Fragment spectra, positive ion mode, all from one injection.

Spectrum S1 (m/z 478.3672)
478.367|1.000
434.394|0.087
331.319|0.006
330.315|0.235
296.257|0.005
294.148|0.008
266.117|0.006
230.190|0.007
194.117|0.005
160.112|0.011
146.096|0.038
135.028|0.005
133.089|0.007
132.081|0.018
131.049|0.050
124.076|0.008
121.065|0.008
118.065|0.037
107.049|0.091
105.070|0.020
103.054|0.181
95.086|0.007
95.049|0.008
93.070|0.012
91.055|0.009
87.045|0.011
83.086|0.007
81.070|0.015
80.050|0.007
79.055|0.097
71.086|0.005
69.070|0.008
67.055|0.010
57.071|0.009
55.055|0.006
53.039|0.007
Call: Formula candidates: C32H48NO2+ (score 0.87, explains 92%). Under C32H48NO2+: main product ions: 330.315 C23H40N+, 160.112 C11H14N+, 146.096 C10H12N+, 132.081 C9H10N+, 131.049 C9H7O+, 118.065 C8H8N+, 107.049 C7H7O+, 105.070 C8H9+, 103.054 C8H7+, 93.070 C7H9+, 87.045 C4H7O2+, 81.070 C6H9+, 79.055 C6H7+, 67.055 C5H7+. Energy setting: 27.5.

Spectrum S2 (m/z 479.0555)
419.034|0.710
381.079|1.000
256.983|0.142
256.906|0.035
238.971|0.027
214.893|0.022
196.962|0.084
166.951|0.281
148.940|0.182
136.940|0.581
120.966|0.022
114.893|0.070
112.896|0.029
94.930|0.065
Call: Reads as inorganic or metal-containing ion. Energy setting: 27.5.

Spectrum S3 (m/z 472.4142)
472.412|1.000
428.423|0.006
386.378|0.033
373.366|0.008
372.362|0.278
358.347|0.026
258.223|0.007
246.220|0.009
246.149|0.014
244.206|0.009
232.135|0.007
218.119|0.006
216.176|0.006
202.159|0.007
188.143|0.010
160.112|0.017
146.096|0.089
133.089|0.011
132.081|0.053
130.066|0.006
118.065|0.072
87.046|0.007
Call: Formula candidates: C31H54NO2+ (score 0.89, explains 83%). The first would be C31H53NO2 as [M+H]+. Under C31H54NO2+: peaks explained: 386.378 C27H48N+, 372.362 C26H46N+, 358.347 C25H44N+, 246.149 C15H20NO2+, 160.112 C11H14N+, 146.096 C10H12N+, 132.081 C9H10N+, 118.065 C8H8N+. Energy setting: 27.5.

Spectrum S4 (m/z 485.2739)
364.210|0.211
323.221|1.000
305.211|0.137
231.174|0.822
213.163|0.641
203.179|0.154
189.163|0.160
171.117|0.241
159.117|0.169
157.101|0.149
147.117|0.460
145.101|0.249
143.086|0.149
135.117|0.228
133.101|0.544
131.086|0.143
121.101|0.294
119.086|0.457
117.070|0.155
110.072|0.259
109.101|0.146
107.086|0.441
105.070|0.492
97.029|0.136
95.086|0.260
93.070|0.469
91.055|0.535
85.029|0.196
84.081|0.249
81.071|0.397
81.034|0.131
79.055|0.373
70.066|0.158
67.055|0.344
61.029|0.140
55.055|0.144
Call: Precursor loses C6H10O5 to 323.221, C6H12O6 to 305.211. Small ions: 171.117 C13H15+, 159.117 C12H15+, 157.101 C12H13+, 147.117 C11H15+, 145.101 C11H13+, 143.086 C11H11+, 135.117 C10H15+, 133.101 C10H13+, 131.086 C10H11+, 121.101 C9H13+, 119.086 C9H11+, 117.070 C9H9+, 110.072 C5H8N3+, 109.101 C8H13+, 107.086 C8H11+, 105.070 C8H9+, 97.029 C5H5O2+, 95.086 C7H11+, 93.070 C7H9+, 91.055 C7H7+, 85.029 C4H5O2+, 84.081 C5H10N+, 81.071 C6H9+, 81.034 C5H5O+, 79.055 C6H7+, 70.066 C4H8N+, 61.029 C2H5O2+. Energy setting: 27.5.

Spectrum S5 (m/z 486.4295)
486.430|1.000 "precursor"
401.397|0.024
400.393|0.425 "C28H50N+ (loss of C4H6O2)"
232.133|0.010
218.117|0.009
160.112|0.017 "C11H14N+"
146.096|0.094 "C10H12N+"
133.089|0.011
132.081|0.054 "C9H10N+"
118.065|0.072 "C8H8N+"
87.045|0.105 "C4H7O2+"
Call: Best ion formula, uncertain: C32H56NO2+. Energy setting: 27.5.

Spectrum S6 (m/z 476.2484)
476.245|0.069 "precursor"
458.308|0.025
378.175|0.109 "C16H28NO9+ (loss of C6H10O)"
360.164|0.169 "C16H26NO8+ (loss of C6H12O2)"
314.196|0.071 "C16H28NO5+ (loss of C6H10O5)"
296.185|0.024
261.133|0.031
216.123|0.646 "C10H18NO4+"
211.132|0.020
198.112|1.000 "C10H16NO3+"
180.102|0.025
170.117|0.062 "C9H16NO2+"
152.106|0.024
147.117|0.022
143.107|0.024
137.059|0.030
134.096|0.021
127.039|0.059 "C6H7O3+"
116.107|0.097 "C6H14NO+"
111.081|0.051 "C7H11O+"
109.065|0.053 "C7H9O+"
109.029|0.030
101.024|0.031
99.081|0.118 "C6H11O+"
97.029|0.043 "C5H5O2+"
95.086|0.023
86.061|0.190 "C4H8NO+"
85.029|0.078 "C4H5O2+"
81.070|0.044 "C6H9+"
81.034|0.028
79.055|0.020
71.086|0.074 "C5H11+"
69.034|0.073 "C4H5O+"
67.055|0.021
62.061|0.020
Call: Best ion formula, uncertain: C22H38NO10+. Energy setting: 27.5.

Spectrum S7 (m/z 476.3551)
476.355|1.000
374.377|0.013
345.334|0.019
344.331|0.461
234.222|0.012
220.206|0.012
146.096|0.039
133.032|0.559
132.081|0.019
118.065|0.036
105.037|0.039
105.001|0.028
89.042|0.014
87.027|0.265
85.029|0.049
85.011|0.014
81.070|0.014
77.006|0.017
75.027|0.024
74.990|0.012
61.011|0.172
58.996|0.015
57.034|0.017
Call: Small ions: 146.096 C10H12N+, 118.065 C8H8N+, 85.029 C4H5O2+. Formula candidates: C29H50NO2S+ (score 0.33, explains 95%). Energy setting: 27.5.

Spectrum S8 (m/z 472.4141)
472.414|1.000 "precursor"
387.381|0.013
386.377|0.437 "C27H48N+ (loss of C4H6O2)"
244.206|0.009
232.133|0.010
204.101|0.010
160.112|0.017
146.096|0.086 "C10H12N+"
133.088|0.014
132.081|0.047 "C9H10N+"
118.065|0.086 "C8H8N+"
87.045|0.114 "C4H7O2+"
Call: Best ion formula, uncertain: C31H54NO2+. Energy setting: 27.5.

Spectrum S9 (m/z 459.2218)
212.172|0.022
211.169|1.000 "C13H23O2+"
193.159|0.428 "C13H21O+"
175.148|0.315 "C13H19+"
165.164|0.031
151.148|0.095 "C11H19+"
151.112|0.065 "C10H15O+"
149.132|0.049 "C11H17+"
139.112|0.022
137.096|0.122 "C9H13O+"
135.117|0.657 "C10H15+"
133.101|0.137 "C10H13+"
127.039|0.037
123.117|0.062 "C9H15+"
123.081|0.084 "C8H11O+"
121.101|0.085 "C9H13+"
119.086|0.233 "C9H11+"
109.101|0.730 "C8H13+"
109.065|0.067 "C7H9O+"
107.086|0.150 "C8H11+"
105.070|0.043 "C8H9+"
99.081|0.031
95.086|0.214 "C7H11+"
93.071|0.063 "C7H9+"
87.008|0.024
85.065|0.024
85.029|0.052 "C4H5O2+"
83.086|0.059 "C6H11+"
83.050|0.069 "C5H7O+"
81.070|0.131 "C6H9+"
71.050|0.024
69.071|0.077 "C5H9+"
69.034|0.061 "C4H5O+"
67.055|0.090 "C5H7+"
57.071|0.026
55.055|0.045 "C4H7+"
Call: [M+H]+ of C22H34O10; a weak lead is CC1=CC(=O)CC(C)(C)C1CCC(C)OC1OC(COC(=O)CC(=O)O)C(O)C(O)C1O or something close to it. Energy setting: 27.5.
Possible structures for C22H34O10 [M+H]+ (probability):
- CC1=CC(=O)CC(C)(C)C1CCC(C)OC1OC(COC(=O)CC(=O)O)C(O)C(O)C1O, p=0.69
- not listed, p=0.31

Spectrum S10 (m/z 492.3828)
492.383|1.000 "precursor"
345.334|0.010
344.331|0.264 "C24H42N+ (loss of C9H8O2)"
294.149|0.010
266.117|0.009
246.221|0.006
244.206|0.006
216.175|0.006
202.158|0.006
188.143|0.006
160.112|0.008
146.096|0.051 "C10H12N+"
133.088|0.007
132.081|0.026 "C9H10N+"
131.049|0.055 "C9H7O+"
121.064|0.009
118.065|0.046 "C8H8N+"
107.049|0.114 "C7H7O+"
105.070|0.018 "C8H9+"
103.055|0.209 "C8H7+"
95.049|0.012 "C6H7O+"
93.070|0.008
79.055|0.109 "C6H7+"
53.039|0.006
Call: Best ion formula, uncertain: C33H50NO2+. Energy setting: 27.5.

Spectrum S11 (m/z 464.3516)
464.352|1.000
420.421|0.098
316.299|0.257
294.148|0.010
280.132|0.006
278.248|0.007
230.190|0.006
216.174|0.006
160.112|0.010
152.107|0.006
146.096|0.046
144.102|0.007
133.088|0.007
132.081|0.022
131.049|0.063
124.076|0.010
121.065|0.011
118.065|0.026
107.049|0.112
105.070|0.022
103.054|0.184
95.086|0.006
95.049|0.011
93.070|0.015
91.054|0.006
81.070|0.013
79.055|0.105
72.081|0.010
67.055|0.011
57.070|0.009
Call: Formula candidates: C31H46NO2+ (score 0.83, explains 89%). Under C31H46NO2+: main product ions: 316.299 C22H38N+, 146.096 C10H12N+, 132.081 C9H10N+, 131.049 C9H7O+, 121.065 C8H9O+, 118.065 C8H8N+, 107.049 C7H7O+, 105.070 C8H9+, 103.054 C8H7+, 95.049 C6H7O+, 93.070 C7H9+, 81.070 C6H9+, 79.055 C6H7+, 67.055 C5H7+. Energy setting: 27.5.

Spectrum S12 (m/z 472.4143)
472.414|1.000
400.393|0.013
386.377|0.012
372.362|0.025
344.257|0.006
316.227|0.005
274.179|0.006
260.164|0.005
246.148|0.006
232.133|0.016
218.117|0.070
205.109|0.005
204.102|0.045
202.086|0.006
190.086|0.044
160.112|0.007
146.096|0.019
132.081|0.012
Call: Formula candidates: C31H54NO2+ (score 0.89, explains 81%). The first would be C31H53NO2 as [M+H]+. Under C31H54NO2+: main product ions: 400.393 C28H50N+, 372.362 C26H46N+, 316.227 C20H30NO2+, 274.179 C17H24NO2+, 260.164 C16H22NO2+, 246.148 C15H20NO2+, 218.117 C13H16NO2+, 204.102 C12H14NO2+, 190.086 C11H12NO2+, 160.112 C11H14N+, 146.096 C10H12N+, 132.081 C9H10N+. Energy setting: 27.5.

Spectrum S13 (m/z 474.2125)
474.212|1.000 "precursor"
472.195|0.013
456.201|0.037 "C25H30NO7+ (loss of H2O)"
330.170|0.051 "C19H24NO4+ (loss of C6H8O4)"
328.154|0.029 "C19H22NO4+ (loss of C6H10O4)"
312.159|0.023 "C19H22NO3+ (loss of C6H10O5)"
284.164|0.036 "C18H22NO2+ (loss of C7H10O6)"
282.148|0.016 "C18H20NO2+ (loss of C7H12O6)"
277.146|0.026 "C19H19NO+•"
270.148|0.014 "C17H20NO2+"
256.133|0.011 "C16H18NO2+"
208.132|0.015
206.118|0.035 "C12H16NO2+"
201.091|0.013 "C13H13O2+"
192.102|0.011 "C11H14NO2+"
162.127|0.019 "C11H16N+"
161.120|0.021 "C11H15N+•"
160.112|0.063 "C11H14N+"
149.074|0.024
148.112|0.047 "C10H14N+"
146.096|0.022 "C10H12N+"
134.096|0.029 "C9H12N+"
133.089|0.011 "C9H11N+•"
127.039|0.012 "C6H7O3+"
123.044|0.071 "C7H7O2+"
120.081|0.013 "C8H10N+"
95.086|0.025 "C7H11+"
91.055|0.010 "C7H7+"
86.097|0.040 "C5H12N+"
85.029|0.024 "C4H5O2+"
84.081|0.013 "C5H10N+"
81.070|0.015 "C6H9+"
81.034|0.013 "C5H5O+"
71.050|0.010 "C4H7O+"
70.066|0.057 "C4H8N+"
69.034|0.015 "C4H5O+"
Call: Best ion formula, uncertain: C25H32NO8+. Energy setting: 27.5.

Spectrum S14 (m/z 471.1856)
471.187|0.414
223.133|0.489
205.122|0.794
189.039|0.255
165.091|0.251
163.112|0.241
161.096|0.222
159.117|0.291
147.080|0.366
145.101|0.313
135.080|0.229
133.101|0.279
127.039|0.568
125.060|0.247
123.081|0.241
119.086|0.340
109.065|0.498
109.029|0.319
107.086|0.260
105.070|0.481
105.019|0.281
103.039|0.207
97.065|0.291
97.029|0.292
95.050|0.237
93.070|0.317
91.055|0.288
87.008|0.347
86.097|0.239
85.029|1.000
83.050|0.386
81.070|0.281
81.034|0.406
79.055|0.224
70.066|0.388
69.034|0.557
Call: Precursor loses C12H20O10 to 147.080. Small ions: 163.112 C11H15O+, 159.117 C12H15+, 145.101 C11H13+, 133.101 C10H13+, 127.039 C6H7O3+, 125.060 C7H9O2+, 123.081 C8H11O+, 119.086 C9H11+, 109.065 C7H9O+, 109.029 C6H5O2+, 107.086 C8H11+, 105.070 C8H9+, 105.019 C3H5O4+, 103.039 C4H7O3+, 97.065 C6H9O+, 97.029 C5H5O2+, 95.050 C6H7O+, 93.070 C7H9+, 91.055 C7H7+, 87.008 C3H3O3+, 86.097 C5H12N+, 85.029 C4H5O2+, 83.050 C5H7O+, 81.070 C6H9+, 81.034 C5H5O+, 79.055 C6H7+, 70.066 C4H8N+, 69.034 C4H5O+. Energy setting: 27.5.

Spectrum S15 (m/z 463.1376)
463.138|1.000 "precursor"
445.128|0.167 "C26H21O7+ (loss of H2O)"
430.104|0.033
427.117|0.032
399.124|0.027
260.101|0.033
259.096|0.566 "C15H15O4+"
247.096|0.080 "C14H15O4+"
245.081|0.111 "C14H13O4+"
233.080|0.419 "C13H13O4+"
231.065|0.491 "C13H11O4+"
227.070|0.182 "C14H11O3+"
217.048|0.033
216.071|0.024
216.041|0.416 "C12H8O4+•"
215.070|0.822 "C13H11O3+"
203.070|0.030
203.034|0.099 "C11H7O4+"
200.047|0.101 "C12H8O3+•"
199.075|0.120 "C13H11O2+"
189.090|0.026
187.075|0.409 "C12H11O2+"
185.060|0.031
173.059|0.025
172.052|0.065
161.060|0.035 "C10H9O2+"
159.080|0.112 "C11H11O+"
157.064|0.022
147.080|0.031
145.064|0.022
144.057|0.025
131.086|0.036 "C10H11+"
131.049|0.024
129.070|0.124 "C10H9+"
128.062|0.083 "C10H8+•"
91.055|0.031
Call: Best ion formula, uncertain: C26H23O8+. Energy setting: 27.5.

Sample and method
Study organism: Coriandrum sativum
Acquired on: Q Exactive
Data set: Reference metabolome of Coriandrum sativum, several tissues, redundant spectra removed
